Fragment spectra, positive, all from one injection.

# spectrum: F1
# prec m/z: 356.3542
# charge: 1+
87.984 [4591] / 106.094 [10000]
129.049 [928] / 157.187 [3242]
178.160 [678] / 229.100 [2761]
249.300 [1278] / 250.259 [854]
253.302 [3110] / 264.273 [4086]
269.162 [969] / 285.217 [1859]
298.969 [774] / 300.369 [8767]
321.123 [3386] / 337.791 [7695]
Ion formula C22H46NO2+; adduct and structure open. Some main peaks are unassigned, so the spectrum may be mixed. Elutes at 15.7 min.

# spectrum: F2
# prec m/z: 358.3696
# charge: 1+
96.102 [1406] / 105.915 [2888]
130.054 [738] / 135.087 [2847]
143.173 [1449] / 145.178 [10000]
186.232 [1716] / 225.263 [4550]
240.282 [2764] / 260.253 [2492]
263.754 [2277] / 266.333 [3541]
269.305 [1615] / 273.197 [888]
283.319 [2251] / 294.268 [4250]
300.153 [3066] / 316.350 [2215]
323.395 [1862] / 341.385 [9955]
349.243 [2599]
Best ion formula, uncertain: C22H48NO2+. Elutes at 15.0 min.

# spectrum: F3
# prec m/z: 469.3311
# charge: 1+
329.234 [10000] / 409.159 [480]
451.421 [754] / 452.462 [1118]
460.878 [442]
Best ion formula, uncertain: C28H46NaO4+. This scan alone may not settle the call. Some main peaks are unassigned, so the spectrum may be mixed. Elutes at 15.3 min.

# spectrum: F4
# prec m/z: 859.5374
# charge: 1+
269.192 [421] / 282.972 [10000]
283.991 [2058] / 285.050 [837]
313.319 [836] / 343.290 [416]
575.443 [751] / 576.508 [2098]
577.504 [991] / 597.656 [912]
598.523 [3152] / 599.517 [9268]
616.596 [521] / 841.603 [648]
Best ion formula, uncertain: C50H76NaO10+. This scan alone may not settle the call. Elutes at 15.1 min.

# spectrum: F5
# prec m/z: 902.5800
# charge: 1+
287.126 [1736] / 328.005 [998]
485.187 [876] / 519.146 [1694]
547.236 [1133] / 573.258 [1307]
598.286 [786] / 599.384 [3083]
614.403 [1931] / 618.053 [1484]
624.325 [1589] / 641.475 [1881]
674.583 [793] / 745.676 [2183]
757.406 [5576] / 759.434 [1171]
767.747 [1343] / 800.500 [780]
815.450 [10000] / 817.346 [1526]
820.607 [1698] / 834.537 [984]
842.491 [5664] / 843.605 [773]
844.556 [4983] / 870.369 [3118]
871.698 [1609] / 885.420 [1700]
Best ion formula, uncertain: C47H85NO13P+. This scan alone may not settle the call. Some main peaks are unassigned, so the spectrum may be mixed. Elutes at 15.5 min.

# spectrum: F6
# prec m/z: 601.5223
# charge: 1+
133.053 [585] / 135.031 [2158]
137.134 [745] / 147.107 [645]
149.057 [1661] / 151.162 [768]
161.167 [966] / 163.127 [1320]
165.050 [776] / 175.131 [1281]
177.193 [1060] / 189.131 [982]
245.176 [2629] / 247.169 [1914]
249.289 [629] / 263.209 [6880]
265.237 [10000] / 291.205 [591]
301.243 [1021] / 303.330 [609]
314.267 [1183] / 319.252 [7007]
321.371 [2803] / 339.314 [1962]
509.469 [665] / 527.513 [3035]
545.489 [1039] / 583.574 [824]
Best ion formula, uncertain: C39H69O4+. This scan alone may not settle the call. Some main peaks are unassigned, so the spectrum may be mixed. Elutes at 15.6 min.

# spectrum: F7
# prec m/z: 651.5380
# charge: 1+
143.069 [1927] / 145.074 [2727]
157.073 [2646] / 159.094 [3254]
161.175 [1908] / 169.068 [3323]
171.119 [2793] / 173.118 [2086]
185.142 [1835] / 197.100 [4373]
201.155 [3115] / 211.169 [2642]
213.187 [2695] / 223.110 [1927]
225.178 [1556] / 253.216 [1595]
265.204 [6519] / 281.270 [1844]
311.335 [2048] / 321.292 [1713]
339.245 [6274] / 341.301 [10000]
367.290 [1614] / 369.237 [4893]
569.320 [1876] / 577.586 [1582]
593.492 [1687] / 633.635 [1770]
Ion formula C43H71O4+; adduct and structure open. This scan alone may not settle the call. Some main peaks are unassigned, so the spectrum may be mixed. Elutes at 15.5 min.

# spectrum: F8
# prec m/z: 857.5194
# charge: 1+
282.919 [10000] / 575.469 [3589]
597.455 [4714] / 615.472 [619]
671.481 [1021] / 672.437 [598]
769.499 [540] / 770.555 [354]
Best ion formula, uncertain: C43H79NaO13P+. This scan alone may not settle the call. Some main peaks are unassigned, so the spectrum may be mixed. Elutes at 15.0 min.

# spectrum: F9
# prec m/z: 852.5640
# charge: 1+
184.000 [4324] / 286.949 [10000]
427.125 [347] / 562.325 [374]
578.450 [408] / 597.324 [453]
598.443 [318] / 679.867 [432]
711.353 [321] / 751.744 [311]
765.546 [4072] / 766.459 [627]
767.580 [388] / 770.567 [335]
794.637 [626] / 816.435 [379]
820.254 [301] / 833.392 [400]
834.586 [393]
Best ion formula, uncertain: C43H83NO13P+. Another ion of the same compound would help confirm this. Some main peaks are unassigned, so the spectrum may be mixed. Elutes at 15.1 min.

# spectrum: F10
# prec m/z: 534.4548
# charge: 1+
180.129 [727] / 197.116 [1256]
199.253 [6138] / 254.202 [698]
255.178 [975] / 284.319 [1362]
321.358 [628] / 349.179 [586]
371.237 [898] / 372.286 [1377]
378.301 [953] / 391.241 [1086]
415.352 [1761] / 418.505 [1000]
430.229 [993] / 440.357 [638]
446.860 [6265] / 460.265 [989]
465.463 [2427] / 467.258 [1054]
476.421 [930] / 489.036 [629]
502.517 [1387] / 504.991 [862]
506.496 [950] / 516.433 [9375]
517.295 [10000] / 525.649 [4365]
Ion formula C33H60NO4+; adduct and structure open. This scan alone may not settle the call. Some main peaks are unassigned, so the spectrum may be mixed. Elutes at 15.3 min.

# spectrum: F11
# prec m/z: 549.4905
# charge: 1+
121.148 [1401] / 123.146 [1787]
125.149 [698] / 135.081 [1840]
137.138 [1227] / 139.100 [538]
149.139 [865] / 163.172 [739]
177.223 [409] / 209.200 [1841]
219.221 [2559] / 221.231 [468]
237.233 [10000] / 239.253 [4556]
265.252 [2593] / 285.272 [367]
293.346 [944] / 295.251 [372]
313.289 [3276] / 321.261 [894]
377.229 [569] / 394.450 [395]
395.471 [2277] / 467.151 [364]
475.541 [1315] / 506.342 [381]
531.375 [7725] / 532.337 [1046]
Best ion formula, uncertain: C35H65O4+. This scan alone may not settle the call. Some main peaks are unassigned, so the spectrum may be mixed. Elutes at 15.0 min.

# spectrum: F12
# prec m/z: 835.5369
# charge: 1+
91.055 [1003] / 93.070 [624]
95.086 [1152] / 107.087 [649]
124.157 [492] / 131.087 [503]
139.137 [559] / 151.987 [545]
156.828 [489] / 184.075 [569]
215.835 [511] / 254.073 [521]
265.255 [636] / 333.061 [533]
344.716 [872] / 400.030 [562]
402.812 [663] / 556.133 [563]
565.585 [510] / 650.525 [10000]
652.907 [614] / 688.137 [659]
Best ion formula, uncertain: C48H76NaO10+. This scan alone may not settle the call. Elutes at 15.1 min.

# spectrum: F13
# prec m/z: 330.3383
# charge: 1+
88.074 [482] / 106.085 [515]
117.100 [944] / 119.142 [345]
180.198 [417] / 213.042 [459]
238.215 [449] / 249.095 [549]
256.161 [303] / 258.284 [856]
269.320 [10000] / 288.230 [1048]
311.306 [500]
Best ion formula, uncertain: C20H44NO2+. Elutes at 15.1 min.

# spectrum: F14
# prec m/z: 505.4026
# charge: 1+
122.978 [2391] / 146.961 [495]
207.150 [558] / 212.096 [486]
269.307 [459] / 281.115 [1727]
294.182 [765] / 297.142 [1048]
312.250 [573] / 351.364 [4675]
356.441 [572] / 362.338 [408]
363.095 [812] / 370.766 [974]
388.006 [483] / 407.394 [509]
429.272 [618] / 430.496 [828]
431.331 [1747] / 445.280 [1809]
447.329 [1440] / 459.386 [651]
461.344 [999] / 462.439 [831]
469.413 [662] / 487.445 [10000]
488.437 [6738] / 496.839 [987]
Best ion formula, uncertain: C30H53N2O4+. This scan alone may not settle the call. Some main peaks are unassigned, so the spectrum may be mixed. Elutes at 15.1 min.

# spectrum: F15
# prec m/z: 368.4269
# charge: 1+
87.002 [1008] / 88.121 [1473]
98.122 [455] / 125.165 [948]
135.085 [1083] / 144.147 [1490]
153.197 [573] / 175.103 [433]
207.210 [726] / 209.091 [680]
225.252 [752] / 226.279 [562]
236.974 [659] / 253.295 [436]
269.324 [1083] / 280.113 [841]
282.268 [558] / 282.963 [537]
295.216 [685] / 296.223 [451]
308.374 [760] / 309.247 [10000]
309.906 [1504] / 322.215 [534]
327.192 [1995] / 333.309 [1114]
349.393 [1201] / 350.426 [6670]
Best ion formula, uncertain: C25H54N+. Some main peaks are unassigned, so the spectrum may be mixed. Elutes at 15.6 min.

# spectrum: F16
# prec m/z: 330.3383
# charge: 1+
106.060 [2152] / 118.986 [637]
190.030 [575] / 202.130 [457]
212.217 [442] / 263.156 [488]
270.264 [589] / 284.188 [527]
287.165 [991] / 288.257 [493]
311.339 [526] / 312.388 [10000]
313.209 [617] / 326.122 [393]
Best ion formula, uncertain: C20H44NO2+. Some main peaks are unassigned, so the spectrum may be mixed. Elutes at 15.6 min.

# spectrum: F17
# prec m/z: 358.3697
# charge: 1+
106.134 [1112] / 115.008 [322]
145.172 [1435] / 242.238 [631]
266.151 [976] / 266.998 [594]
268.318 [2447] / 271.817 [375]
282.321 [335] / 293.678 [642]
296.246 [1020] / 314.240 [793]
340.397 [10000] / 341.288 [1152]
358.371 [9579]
Best ion formula, uncertain: C22H48NO2+. This scan alone may not settle the call. Elutes at 15.7 min.

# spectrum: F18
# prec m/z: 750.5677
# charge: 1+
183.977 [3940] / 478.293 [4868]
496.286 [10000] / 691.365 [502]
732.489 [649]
Best ion formula, uncertain: C40H81NO9P+. This scan alone may not settle the call. Some main peaks are unassigned, so the spectrum may be mixed. Elutes at 15.4 min.

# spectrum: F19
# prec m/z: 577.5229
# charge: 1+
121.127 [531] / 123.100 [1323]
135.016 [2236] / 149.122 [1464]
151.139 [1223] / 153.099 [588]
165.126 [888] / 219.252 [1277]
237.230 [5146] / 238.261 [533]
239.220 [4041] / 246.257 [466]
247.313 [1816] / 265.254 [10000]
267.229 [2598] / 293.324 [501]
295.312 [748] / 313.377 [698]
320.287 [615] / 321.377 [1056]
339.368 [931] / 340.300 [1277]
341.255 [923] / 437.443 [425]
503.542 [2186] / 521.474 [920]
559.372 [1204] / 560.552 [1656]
Best ion formula, uncertain: C37H69O4+. This scan alone may not settle the call. Some main peaks are unassigned, so the spectrum may be mixed. Elutes at 15.5 min.

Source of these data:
Source: Homo sapiens
Instrument: LTQ Orbitrap Velos
Strain: HEK293T
Time: 48 h
Material: cells
Project: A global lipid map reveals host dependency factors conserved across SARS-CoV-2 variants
